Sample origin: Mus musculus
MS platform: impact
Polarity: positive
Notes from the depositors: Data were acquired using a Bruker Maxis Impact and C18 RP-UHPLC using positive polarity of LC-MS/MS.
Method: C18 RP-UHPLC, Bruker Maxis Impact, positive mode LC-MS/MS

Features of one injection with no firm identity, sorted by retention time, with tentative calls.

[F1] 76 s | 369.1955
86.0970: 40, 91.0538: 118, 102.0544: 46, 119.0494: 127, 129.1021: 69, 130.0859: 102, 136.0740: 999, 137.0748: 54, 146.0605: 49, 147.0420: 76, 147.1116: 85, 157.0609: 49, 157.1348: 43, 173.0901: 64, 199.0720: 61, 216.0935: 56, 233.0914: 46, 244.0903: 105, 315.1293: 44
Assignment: By mass alone: 147.1116 C6H15N2O2+, 130.0859 C6H12NO2+, 129.1021 C6H13N2O+, 91.0538 C7H7+. Formula: undetermined. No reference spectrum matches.

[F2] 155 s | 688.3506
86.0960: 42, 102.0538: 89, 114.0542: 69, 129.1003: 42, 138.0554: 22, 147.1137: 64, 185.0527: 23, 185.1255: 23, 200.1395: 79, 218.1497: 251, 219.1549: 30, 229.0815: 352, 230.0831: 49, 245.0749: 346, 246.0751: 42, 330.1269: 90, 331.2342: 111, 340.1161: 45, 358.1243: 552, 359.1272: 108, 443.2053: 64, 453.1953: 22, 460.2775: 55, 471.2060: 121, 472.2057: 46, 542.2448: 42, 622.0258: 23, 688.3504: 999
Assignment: By mass alone: 114.0542 C5H8NO2+, 102.0538 C4H8NO2+, 86.0960 C5H12N+. Formula: undetermined. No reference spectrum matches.

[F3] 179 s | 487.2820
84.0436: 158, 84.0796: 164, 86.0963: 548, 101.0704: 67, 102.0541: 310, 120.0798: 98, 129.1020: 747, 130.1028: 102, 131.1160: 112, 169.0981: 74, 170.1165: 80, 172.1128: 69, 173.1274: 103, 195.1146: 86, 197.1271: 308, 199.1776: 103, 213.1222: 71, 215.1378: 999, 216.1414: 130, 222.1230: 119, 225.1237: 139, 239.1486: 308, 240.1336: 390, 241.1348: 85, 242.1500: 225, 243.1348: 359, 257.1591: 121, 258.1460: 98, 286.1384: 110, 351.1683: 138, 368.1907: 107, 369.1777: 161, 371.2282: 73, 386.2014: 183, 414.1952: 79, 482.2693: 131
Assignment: By mass alone: 129.1020 C6H13N2O+, 120.0798 C8H10N+, 102.0541 C4H8NO2+, 101.0704 C4H9N2O+, 86.0963 C5H12N+, 84.0796 C5H10N+, 84.0436 C4H6NO+. Commonly read as 86.0963 (leucine or isoleucine immonium), 84.0796 (lysine or pipecolate immonium), 84.0436 (glutamate or glutamine fragment), though other structures fit. Formula: undetermined. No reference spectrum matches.

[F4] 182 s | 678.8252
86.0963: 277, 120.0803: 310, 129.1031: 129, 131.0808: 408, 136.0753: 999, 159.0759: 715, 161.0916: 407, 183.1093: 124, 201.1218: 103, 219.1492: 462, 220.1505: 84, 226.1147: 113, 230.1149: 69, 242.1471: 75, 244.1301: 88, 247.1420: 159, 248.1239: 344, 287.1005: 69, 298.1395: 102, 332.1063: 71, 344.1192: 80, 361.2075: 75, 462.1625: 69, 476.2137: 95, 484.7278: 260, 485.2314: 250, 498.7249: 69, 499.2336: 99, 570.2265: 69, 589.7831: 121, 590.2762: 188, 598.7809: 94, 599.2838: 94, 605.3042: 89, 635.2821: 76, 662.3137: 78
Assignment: By mass alone: 136.0753 C8H10NO+, 131.0808 C5H11N2O2+, 120.0803 C8H10N+, 86.0963 C5H12N+. Commonly read as 136.0753 (tyrosine immonium), 120.0803 (phenylalanine immonium), 86.0963 (leucine or isoleucine immonium), though other structures fit. Formula: undetermined. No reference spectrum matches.

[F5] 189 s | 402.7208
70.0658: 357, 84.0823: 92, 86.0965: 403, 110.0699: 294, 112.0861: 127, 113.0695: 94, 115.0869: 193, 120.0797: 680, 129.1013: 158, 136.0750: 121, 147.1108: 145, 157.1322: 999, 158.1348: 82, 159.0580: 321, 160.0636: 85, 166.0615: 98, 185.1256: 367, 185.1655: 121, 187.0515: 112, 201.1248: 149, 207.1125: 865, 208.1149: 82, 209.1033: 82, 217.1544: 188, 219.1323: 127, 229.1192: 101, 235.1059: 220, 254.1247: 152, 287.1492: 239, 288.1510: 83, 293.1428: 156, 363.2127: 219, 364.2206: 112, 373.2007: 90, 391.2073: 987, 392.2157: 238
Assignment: By mass alone: 120.0797 C8H10N+, 113.0695 C5H9N2O+, 112.0861 C5H10N3+, 110.0699 C5H8N3+, 86.0965 C5H12N+. Commonly read as 120.0797 (phenylalanine immonium), 110.0699 (histidine immonium), 86.0965 (leucine or isoleucine immonium), though other structures fit. Formula: undetermined. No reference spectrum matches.

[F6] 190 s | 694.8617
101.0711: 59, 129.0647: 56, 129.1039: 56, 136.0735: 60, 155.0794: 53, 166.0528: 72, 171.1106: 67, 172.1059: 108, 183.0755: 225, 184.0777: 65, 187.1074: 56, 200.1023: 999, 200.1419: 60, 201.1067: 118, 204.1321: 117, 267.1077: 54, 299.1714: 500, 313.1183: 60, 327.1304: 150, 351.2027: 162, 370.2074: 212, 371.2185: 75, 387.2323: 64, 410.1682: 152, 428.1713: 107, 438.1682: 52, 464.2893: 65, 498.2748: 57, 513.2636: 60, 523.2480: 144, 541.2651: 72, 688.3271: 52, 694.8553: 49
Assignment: By mass alone: 129.0647 C5H9N2O2+, 101.0711 C4H9N2O+. Formula: undetermined. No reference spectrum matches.

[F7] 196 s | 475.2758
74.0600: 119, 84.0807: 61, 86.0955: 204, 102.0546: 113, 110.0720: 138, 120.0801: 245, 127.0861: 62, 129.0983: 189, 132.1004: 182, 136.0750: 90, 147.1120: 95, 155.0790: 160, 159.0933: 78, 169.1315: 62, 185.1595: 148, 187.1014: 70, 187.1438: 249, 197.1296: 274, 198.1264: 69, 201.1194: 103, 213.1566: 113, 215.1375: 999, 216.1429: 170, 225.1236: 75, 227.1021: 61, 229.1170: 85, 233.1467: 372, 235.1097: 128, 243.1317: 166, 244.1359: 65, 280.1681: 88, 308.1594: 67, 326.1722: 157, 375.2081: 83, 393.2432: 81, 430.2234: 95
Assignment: Best ion formula, uncertain: C21H39N4O8+. Confidence 0.62.
Peaks: 74.0600: C3H8NO+; 84.0807: C5H10N+; 86.0955: C5H12N+; 102.0546: C4H8NO2+; 120.0801: C8H10N+; 127.0861: C6H11N2O+; 132.1004: C6H14NO2+; 136.0750: C8H10NO+; 147.1120: C6H15N2O2+; 187.1438: C9H19N2O2+; 198.1264: C14H16N+; 215.1375: C10H19N2O3+; 227.1021: C10H15N2O4+; 229.1170: C10H17N2O4+; 235.1097: C17H15O+; 243.1317: C11H19N2O4+; 280.1681: C19H22NO+; 326.1722: C20H24NO3+

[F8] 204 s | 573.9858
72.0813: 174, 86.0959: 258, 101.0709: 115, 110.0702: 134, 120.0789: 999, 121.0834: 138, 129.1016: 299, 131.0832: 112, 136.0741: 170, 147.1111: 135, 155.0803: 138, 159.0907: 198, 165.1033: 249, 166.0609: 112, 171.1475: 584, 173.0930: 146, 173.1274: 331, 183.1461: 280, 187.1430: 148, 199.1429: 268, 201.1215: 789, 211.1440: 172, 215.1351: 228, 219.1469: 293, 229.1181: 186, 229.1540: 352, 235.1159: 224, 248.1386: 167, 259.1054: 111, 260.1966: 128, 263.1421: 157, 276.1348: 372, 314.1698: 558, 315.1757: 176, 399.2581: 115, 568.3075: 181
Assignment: By mass alone: 159.0907 C10H11N2+, 147.1111 C6H15N2O2+, 129.1016 C6H13N2O+, 110.0702 C5H8N3+, 101.0709 C4H9N2O+, 86.0959 C5H12N+. Commonly read as 159.0907 (tryptophan immonium), 86.0959 (leucine or isoleucine immonium), though other structures fit. Formula: undetermined. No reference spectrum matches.

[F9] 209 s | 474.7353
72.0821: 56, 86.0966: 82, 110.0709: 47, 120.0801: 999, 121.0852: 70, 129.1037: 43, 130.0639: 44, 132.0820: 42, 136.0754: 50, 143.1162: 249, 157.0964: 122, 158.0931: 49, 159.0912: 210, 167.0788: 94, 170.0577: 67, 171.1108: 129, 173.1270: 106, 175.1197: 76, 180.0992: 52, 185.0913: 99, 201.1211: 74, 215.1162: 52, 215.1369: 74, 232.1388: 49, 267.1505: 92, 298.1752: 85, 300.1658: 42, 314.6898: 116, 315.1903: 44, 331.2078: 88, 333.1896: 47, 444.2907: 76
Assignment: By mass alone: 157.0964 C7H13N2O2+, 136.0754 C8H10NO+, 120.0801 C8H10N+, 86.0966 C5H12N+. Commonly read as 120.0801 (phenylalanine immonium), though other structures fit. Formula: undetermined. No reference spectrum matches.

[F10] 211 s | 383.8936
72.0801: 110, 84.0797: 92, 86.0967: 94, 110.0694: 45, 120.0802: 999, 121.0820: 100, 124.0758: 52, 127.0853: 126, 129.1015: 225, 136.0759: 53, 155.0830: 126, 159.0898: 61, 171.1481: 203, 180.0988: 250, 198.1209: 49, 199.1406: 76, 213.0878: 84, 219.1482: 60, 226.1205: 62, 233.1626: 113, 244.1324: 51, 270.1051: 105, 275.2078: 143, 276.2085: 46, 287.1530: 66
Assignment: By mass alone: 159.0898 C10H11N2+, 124.0758 C7H10NO+, 120.0802 C8H10N+, 86.0967 C5H12N+, 84.0797 C5H10N+, 72.0801 C4H10N+. Commonly read as 120.0802 (phenylalanine immonium), though other structures fit. Formula: undetermined. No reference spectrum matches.

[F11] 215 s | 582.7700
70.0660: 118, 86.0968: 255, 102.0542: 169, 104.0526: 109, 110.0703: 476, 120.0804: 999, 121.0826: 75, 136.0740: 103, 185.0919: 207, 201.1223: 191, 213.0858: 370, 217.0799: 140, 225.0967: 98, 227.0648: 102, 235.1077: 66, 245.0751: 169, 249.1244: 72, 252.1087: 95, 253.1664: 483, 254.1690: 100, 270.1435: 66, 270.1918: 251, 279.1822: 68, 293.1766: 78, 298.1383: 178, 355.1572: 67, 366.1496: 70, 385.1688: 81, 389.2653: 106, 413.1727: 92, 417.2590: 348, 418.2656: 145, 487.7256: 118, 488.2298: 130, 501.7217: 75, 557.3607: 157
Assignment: By mass alone: 120.0804 C8H10N+, 110.0703 C5H8N3+, 102.0542 C4H8NO2+, 86.0968 C5H12N+. Commonly read as 120.0804 (phenylalanine immonium), 110.0703 (histidine immonium), 86.0968 (leucine or isoleucine immonium), though other structures fit. Formula: undetermined. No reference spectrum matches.

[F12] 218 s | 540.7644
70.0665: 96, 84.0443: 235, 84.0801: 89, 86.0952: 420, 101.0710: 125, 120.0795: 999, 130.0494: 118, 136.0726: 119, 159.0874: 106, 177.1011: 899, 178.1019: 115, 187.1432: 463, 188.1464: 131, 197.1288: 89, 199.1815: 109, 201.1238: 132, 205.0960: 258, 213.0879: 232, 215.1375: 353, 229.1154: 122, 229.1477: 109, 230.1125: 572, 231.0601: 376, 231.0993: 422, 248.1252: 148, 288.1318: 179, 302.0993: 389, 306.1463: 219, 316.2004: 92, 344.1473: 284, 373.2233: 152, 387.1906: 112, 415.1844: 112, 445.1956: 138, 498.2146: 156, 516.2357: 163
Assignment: By mass alone: 130.0494 C5H8NO3+, 120.0795 C8H10N+, 101.0710 C4H9N2O+, 86.0952 C5H12N+, 84.0801 C5H10N+, 84.0443 C4H6NO+. Commonly read as 120.0795 (phenylalanine immonium), 86.0952 (leucine or isoleucine immonium), 84.0443 (glutamate or glutamine fragment), though other structures fit. Formula: undetermined. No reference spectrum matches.

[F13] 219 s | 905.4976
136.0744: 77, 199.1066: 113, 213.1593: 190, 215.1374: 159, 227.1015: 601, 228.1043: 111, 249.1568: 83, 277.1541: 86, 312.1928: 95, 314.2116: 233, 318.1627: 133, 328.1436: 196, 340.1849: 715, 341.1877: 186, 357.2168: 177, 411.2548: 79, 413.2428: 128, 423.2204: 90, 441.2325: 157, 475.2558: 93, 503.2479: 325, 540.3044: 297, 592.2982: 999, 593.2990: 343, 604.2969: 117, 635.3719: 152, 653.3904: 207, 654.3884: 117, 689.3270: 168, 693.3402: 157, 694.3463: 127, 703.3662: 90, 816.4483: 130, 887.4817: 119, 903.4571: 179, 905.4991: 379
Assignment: Best ion formula, uncertain: C43H69N8O13+. Confidence 0.65.
Peaks: 136.0744: C8H10NO+; 199.1066: C9H15N2O3+; 213.1593: C11H21N2O2+; 215.1374: C10H19N2O3+; 277.1541: C15H21N2O3+; 314.2116: C9H28N7O5+; 540.3044: C30H42N3O6+; 592.2982: C33H42N3O7+; 604.2969: C29H42N5O9+; 887.4817: C43H67N8O12+; 905.4991: C43H69N8O13+ (precursor)

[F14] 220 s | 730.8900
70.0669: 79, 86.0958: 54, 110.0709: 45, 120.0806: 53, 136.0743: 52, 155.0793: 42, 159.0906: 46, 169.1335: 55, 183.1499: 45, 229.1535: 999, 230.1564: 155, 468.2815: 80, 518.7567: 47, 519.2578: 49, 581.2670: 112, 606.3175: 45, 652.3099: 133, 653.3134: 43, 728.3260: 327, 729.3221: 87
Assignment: By mass alone: 120.0806 C8H10N+, 86.0958 C5H12N+. Formula: undetermined. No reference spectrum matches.

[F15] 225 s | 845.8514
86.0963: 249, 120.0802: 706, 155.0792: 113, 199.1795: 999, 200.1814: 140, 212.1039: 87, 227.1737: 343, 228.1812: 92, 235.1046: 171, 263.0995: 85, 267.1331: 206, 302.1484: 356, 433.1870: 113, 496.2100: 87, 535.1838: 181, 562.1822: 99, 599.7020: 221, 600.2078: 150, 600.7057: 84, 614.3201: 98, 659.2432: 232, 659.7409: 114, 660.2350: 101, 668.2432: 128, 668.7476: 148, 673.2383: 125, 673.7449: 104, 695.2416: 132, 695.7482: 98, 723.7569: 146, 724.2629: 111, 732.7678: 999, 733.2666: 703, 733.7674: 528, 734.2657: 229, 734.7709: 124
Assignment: By mass alone: 120.0802 C8H10N+, 86.0963 C5H12N+. Commonly read as 120.0802 (phenylalanine immonium), 86.0963 (leucine or isoleucine immonium), though other structures fit. Formula: undetermined. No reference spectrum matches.

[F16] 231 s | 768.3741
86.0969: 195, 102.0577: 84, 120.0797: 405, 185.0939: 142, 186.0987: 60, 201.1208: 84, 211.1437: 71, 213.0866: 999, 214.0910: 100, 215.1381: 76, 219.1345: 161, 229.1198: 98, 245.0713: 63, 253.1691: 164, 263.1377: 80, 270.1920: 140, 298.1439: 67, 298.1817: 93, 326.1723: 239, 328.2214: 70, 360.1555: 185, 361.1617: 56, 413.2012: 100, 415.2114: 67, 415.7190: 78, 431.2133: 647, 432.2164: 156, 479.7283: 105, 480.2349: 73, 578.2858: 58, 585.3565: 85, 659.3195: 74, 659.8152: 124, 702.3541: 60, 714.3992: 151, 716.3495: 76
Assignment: By mass alone: 120.0797 C8H10N+, 86.0969 C5H12N+. Commonly read as 120.0797 (phenylalanine immonium), 86.0969 (leucine or isoleucine immonium), though other structures fit. Formula: undetermined. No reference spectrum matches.

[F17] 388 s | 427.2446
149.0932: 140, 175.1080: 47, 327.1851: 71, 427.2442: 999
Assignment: Best ion formula, uncertain: C24H36NaO5+. Confidence 0.71.
Peaks: 149.0932: C8H14NaO+; 175.1080: C10H16NaO+; 427.2442: C24H36NaO5+ (precursor)
